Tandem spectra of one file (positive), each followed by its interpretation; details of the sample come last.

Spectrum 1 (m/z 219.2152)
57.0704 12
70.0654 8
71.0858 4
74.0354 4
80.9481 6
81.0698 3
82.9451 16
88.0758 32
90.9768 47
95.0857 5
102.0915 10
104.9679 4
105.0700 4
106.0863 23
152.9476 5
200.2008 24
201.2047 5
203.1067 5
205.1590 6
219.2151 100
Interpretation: The ion is C12H28NO2+. The selected precursor is its M+1 isotope peak. tR 3.0 min.

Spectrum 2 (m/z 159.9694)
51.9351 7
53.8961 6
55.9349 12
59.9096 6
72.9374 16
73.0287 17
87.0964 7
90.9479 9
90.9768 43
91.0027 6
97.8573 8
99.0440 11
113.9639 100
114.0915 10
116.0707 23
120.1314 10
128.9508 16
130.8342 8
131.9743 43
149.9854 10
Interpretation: Likely inorganic or metal-containing ion. tR 4.6 min.

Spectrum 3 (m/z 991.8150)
206.8986 7
388.4497 7
418.4975 9
451.5023 9
507.4023 100 C29H56NaO5+
508.4066 33
528.4767 9
592.8951 11
709.0940 7
726.5303 10
873.9371 8
Interpretation: Ion formula probably C58H112NaO10+. tR 6.5 min.

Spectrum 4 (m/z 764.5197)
59.0609 21
60.0448 7 C2H6NO+
67.0547 20 C5H7+
81.0701 26 C6H9+
83.0857 24 C6H11+
91.0544 14 C7H7+
91.8902 9
91.8926 9
93.0700 15 C7H9+
95.0856 26 C7H11+
97.1012 7 C7H13+
101.0711 38
102.1279 13 C6H16N+
105.0701 7 C8H9+
107.0856 6 C8H11+
120.9662 100
121.1015 9 C9H13+
123.1000 7
133.1013 7 C10H13+
147.1171 9 C11H15+
148.9727 7
164.0084 70 C2H8NNaO4P+
184.0741 11
262.1300 7
408.6758 7
473.3015 8 C23H47NaO6P+
502.5511 7
606.5603 8 C40H73NNaO+ loss of CH3O7P
Interpretation: Ion formula probably C41H76NNaO8P+. Likely class: Glycerophospholipids. tR 8.2 min.

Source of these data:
Source: Homo sapiens
MS platform: Q Exactive
Material: human milk
